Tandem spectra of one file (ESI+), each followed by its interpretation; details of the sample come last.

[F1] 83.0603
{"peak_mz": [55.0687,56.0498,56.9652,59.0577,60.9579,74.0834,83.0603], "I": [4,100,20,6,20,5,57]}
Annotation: [M+H]+ of C4H6N2; best candidate, uncertain: Fomepizole, Cc1cn[nH]c1. Likely class: Azoles. Estimated probability 0.64. RT = 438 s.
Possible structures for C4H6N2 [M+H]+ (probability): Fomepizole, Cc1cn[nH]c1 (0.64); 4-methylimidazole, Cc1cnc[nH]1 (0.07); not listed (0.29)
Fragment ions: 56.0498: C3H6N+ (loss of HCN); 83.0603: precursor

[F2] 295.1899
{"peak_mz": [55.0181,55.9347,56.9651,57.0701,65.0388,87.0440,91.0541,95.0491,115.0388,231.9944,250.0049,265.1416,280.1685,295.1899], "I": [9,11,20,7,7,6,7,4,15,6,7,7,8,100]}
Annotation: Tentative composition C17H27O4+. RT = 494 s

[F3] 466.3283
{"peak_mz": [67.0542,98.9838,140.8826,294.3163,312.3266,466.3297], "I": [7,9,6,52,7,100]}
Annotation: Likely formula C23H48NO6P ([M+H]+, ion C23H49NO6P+). Estimated probability 0.75. RT = 655 s.
Fragment ions: 67.0542: C5H7+; 98.9838: H4O4P+; 294.3163: C20H40N+ (loss of C3H9O6P); 312.3266: C20H42NO+ (loss of C3H7O5P); 466.3297: precursor

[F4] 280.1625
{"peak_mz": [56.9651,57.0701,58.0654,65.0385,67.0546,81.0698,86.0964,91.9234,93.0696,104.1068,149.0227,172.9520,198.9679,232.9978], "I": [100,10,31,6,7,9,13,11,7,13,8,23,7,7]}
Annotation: Low-mass fragments fit 104.1068 C5H14NO+, 93.0696 C7H9+, 86.0964 C5H12N+, 81.0698 C6H9+, 67.0546 C5H7+, 65.0385 C5H5+, 58.0654 C3H8N+, 57.0701 C4H9+. No confident formula. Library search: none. RT = 672 s

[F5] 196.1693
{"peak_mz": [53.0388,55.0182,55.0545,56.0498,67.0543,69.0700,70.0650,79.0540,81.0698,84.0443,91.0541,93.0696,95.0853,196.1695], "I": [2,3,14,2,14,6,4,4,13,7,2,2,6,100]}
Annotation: Likely formula C12H21NO ([M+H]+, ion C12H22NO+). Estimated probability 0.75. RT = 838 s.
Possible structures for C12H21NO [M+H]+ (probability): 5-[(E)-oct-1-enyl]pyrrolidin-2-one, CCCCCCC=CC1CCC(=O)N1 (0.16); not listed (0.84)
Fragment ions: 53.0388: C4H5+ (loss of C8H17NO); 55.0182: C3H3O+ (loss of C9H19N); 55.0545: C4H7+ (loss of C8H15NO); 56.0498: C3H6N+ (loss of C9H16O); 67.0543: C5H7+ (loss of C7H15NO); 69.0700: C5H9+ (loss of C7H13NO); 70.0650: C4H8N+ (loss of C8H14O); 79.0540: C6H7+ (loss of C6H15NO); 81.0698: C6H9+ (loss of C6H13NO); 84.0443: C4H6NO+ (loss of C8H16); 91.0541: C7H7+ (loss of C5H15NO); 93.0696: C7H9+ (loss of C5H13NO); 95.0853: C7H11+ (loss of C5H11NO); 196.1695: precursor

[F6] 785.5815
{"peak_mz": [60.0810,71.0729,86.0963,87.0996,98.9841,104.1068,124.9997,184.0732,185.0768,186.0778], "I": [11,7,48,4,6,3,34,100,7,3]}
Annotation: Low-mass fragments fit 86.0963 C5H12N+, 60.0810 C3H10N+. No confident formula. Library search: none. RT = 841 s

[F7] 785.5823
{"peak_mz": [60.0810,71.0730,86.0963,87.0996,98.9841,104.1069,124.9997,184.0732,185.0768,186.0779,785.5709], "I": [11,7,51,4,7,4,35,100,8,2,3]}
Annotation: Low-mass fragments fit 86.0963 C5H12N+, 60.0810 C3H10N+. No confident formula. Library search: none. RT = 868 s

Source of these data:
Species: Homo sapiens
MS platform: Q Exactive
Material: plasma
Clinical group: first episode psychosis
Study: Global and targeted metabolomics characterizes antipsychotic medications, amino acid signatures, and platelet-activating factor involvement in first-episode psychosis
